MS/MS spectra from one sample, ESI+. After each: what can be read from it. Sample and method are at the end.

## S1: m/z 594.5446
# INTENSE (over 33%)
245.2270 [C18H29+]	263.2371 [C18H31O+]	295.2637 [C19H35O2+]
# MODERATE (8 to 33%)
109.1004 [C8H13+]	133.1015 [C10H13+]	139.1123 [C9H15O+]	147.1174 [C11H15+]	149.1316 [C11H17+]	161.1313	163.1485 [C12H19+]	165.1274 [C11H17O+]	165.1631 [C12H21+]	167.1430 [C11H19O+]	171.1374 [C10H19O2+]	175.1495	179.1762	185.1536 [C11H21O2+]	193.1578 [C13H21O+]	199.1691 [C12H23O2+]	213.1855 [C13H25O2+]	246.2312	264.2417	283.2643 [C18H35O2+]	295.3258	296.2678	297.2764
# FAINT (up to 8%)
121.1003 [C9H13+]	123.1190	129.0914 [C7H13O2+]	135.1158 [C10H15+]	153.1304	183.1360	211.1687 [C13H23O2+]	221.1886 [C15H25O+]	265.1041	299.2558
Annotation: Tentative composition C37H72NO4+. Estimated probability 0.56. Retention 748 s.
Candidates for C37H68O4 [M+NH4]+, with the chance of each: 9-[(9Z,12Z)-octadeca-9,12-dienoyl]oxynonadecanoic acid, CCCCCC=CCC=CCCCCCCCC(=O)OC(CCCCCCCCCC)CCCCCCCC(=O)O 18%; 9-[(9Z,12Z)-nonadeca-9,12-dienoyl]oxyoctadecanoic acid, CCCCCCC=CCC=CCCCCCCCC(=O)OC(CCCCCCCCC)CCCCCCCC(=O)O 9%; 9-[(9Z,12Z)-heptadeca-9,12-dienoyl]oxyicosanoic acid, CCCCC=CCC=CCCCCCCCC(=O)OC(CCCCCCCCCCC)CCCCCCCC(=O)O 7%; 12-[(10Z,13Z)-nonadeca-10,13-dienoyl]oxyoctadecanoic acid, CCCCCC=CCC=CCCCCCCCCC(=O)OC(CCCCCC)CCCCCCCCCCC(=O)O 5%; 9-[(9Z,12Z)-hexadeca-9,12-dienoyl]oxyhenicosanoic acid, CCCC=CCC=CCCCCCCCC(=O)OC(CCCCCCCCCCCC)CCCCCCCC(=O)O 4%; something else 57%

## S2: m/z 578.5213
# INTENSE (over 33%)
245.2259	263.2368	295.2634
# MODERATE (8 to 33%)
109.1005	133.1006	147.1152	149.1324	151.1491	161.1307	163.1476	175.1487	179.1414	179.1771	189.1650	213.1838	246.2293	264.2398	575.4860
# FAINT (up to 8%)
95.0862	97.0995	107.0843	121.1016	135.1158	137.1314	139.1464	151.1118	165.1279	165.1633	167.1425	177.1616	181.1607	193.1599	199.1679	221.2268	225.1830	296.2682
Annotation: Composition C37H69O4+; not identified further. What was isolated is the M+1 isotope of that ion. Estimated probability 0.92. Retention 749 s.

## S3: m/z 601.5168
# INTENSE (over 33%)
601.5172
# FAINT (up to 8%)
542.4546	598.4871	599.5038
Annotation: Tentative composition C37H70NaO4+. This scan alone may not settle the call. Retention 810 s.

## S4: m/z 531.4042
# INTENSE (over 33%)
165.0910 [C10H13O2+]	265.1068 [C14H17O5+]	431.3853
# MODERATE (8 to 33%)
101.0732	136.0889 [C9H12O+•]	149.0221	149.0942	153.0921	163.1138	164.0822 [C10H12O2+•]	166.0948	167.0695 [C9H11O3+]	189.1281 [C13H17O+]	267.1103	430.3802 [C29H50O2+•]	432.3842	513.3903 [C33H53O4+ (loss of H2O)]	531.3987 [C33H55O5+ (precursor)]
# FAINT (up to 8%)
111.1214	137.0964 [C9H13O+]	147.0799 [C10H11O+]	205.1185	266.1097	413.3712	492.2920
Annotation: Likely vitamin e succinate, Cc1c(C)c2c(c(C)c1OC(=O)CCC(=O)O)CCC(C)(CCCC(C)CCCC(C)CCCC(C)C)O2 or a close isomer (C33H54O5, [M+H]+). Estimated probability 0.88. Retention 747 s.
Candidates for C33H54O5 [M+H]+, with the chance of each: vitamin e succinate, Cc1c(C)c2c(c(C)c1OC(=O)CCC(=O)O)CCC(C)(CCCC(C)CCCC(C)CCCC(C)C)O2 88%; something else 12%

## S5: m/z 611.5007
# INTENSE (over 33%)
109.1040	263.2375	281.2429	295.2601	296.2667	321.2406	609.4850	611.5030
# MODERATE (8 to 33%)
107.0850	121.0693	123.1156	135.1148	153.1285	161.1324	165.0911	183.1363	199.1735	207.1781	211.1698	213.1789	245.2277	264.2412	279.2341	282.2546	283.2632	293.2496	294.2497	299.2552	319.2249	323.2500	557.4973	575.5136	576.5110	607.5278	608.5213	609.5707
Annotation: Tentative composition C38H68NaO4+. This scan alone may not settle the call. Retention 783 s.

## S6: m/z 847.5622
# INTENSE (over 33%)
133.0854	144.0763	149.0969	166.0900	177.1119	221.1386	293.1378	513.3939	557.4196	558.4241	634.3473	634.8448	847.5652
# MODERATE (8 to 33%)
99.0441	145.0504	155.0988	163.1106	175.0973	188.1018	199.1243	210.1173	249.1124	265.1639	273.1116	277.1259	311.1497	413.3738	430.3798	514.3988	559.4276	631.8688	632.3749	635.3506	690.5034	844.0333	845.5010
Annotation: By mass alone: 149.0969 C10H13O+, 144.0763 C5H10N3O2+. Retention 724 s.

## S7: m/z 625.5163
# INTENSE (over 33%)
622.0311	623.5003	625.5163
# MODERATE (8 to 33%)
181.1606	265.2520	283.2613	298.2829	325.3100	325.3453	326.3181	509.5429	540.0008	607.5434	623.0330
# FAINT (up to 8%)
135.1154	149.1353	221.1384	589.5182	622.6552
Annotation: Tentative composition C39H70NaO4+. Another ion of the same compound would help confirm this. Retention 745 s.

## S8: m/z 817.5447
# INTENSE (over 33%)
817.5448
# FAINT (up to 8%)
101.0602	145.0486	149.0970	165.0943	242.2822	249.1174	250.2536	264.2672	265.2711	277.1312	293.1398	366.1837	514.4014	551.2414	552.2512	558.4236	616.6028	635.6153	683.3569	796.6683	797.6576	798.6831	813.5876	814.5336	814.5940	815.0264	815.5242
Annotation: By mass alone: 149.0970 C10H13O+, 101.0602 C5H9O2+. Retention 752 s.

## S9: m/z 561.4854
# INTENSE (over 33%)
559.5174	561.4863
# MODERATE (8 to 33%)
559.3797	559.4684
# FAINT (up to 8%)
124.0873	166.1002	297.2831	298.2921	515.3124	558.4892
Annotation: Composition C34H66NaO4+; not identified further. Another ion of the same compound would help confirm this. Retention 765 s.

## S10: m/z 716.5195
# INTENSE (over 33%)
306.2803 [C20H36NO+]
# MODERATE (8 to 33%)
264.2674 [C18H34N+]	307.2824	308.2876	313.2673	578.5145 [C36H68NO4+]
# FAINT (up to 8%)
265.2673	282.2773 [C18H36NO+]	309.2935	415.3049	579.5124 [C33H72O5P+]
Annotation: Tentatively LNAPE 16:0/N-18:2, CCCCCC=CCC=CCCCCCCCC(=O)NCCOP(=O)(O)OCC(O)COC(=O)CCCCCCCCCCCCCCC or a related isomer (C39H74NO8P, [M+H]+). Estimated probability 0.67. Retention 769 s.
Candidates for C39H74NO8P [M+H]+, with the chance of each: LNAPE 16:0/N-18:2, CCCCCC=CCC=CCCCCCCCC(=O)NCCOP(=O)(O)OCC(O)COC(=O)CCCCCCCCCCCCCCC 67%; CCCCCC=CCC=CCCCCCCCC(=O)NCCOP(=O)(O)OCC(COCCCCCCCCCCCCCC)OC(C)=O 8%; CCCCCC=CCC=CCCCCCCCC(=O)NCCOP(=O)(O)OCC(COCCCCCCCCCCC(C)C)OC(=O)CC 4%; something else 21%

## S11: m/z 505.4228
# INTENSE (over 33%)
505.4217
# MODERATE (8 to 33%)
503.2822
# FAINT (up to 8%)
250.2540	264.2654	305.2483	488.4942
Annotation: Composition C30H58NaO4+; not identified further. Another ion of the same compound would help confirm this. Retention 789 s.

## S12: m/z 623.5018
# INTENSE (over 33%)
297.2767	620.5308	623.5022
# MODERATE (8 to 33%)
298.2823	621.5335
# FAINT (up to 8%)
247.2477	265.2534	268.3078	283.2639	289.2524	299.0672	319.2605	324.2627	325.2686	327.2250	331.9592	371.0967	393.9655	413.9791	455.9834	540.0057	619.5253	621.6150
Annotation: Tentative composition C39H68NaO4+. Another ion of the same compound would help confirm this. Retention 753 s.

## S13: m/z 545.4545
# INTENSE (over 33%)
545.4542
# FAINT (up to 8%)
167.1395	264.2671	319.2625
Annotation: Tentative composition C33H62NaO4+. Another ion of the same compound would help confirm this. Retention 789 s.

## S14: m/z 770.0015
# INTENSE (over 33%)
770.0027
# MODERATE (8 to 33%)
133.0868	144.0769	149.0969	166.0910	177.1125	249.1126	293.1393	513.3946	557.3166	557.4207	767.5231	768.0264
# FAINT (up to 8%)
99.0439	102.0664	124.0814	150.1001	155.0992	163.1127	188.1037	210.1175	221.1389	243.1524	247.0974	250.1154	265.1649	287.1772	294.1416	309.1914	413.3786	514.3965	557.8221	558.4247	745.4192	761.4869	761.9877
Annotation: By mass alone: 163.1127 C11H15O+, 149.0969 C10H13O+, 133.0868 C6H13O3+. Retention 727 s.

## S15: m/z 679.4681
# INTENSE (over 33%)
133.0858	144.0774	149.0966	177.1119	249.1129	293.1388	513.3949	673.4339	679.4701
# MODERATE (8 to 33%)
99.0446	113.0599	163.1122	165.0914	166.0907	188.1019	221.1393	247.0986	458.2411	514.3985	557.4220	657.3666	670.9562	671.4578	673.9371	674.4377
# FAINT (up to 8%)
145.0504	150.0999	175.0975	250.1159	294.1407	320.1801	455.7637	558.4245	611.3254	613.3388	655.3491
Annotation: Tentative formulas, best first: C39H68O7P+ 0.17. By mass alone: 163.1122 C11H15O+, 149.0966 C10H13O+, 113.0599 C6H9O2+, 99.0446 C5H7O2+. Retention 734 s.

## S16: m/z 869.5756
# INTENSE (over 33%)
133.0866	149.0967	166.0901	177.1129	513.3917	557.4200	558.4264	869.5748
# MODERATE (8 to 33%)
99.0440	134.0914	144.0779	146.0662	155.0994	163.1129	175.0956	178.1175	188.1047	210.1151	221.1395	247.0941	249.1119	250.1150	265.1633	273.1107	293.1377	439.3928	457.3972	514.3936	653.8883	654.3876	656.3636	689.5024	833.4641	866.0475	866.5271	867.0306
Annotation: By mass alone: 149.0967 C10H13O+, 133.0866 C6H13O3+. Retention 722 s.

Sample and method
Source: Homo sapiens
Mass spectrometer: maXis
Study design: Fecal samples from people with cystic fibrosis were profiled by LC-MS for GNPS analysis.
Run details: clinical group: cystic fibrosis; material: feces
Study: CF Fecal study
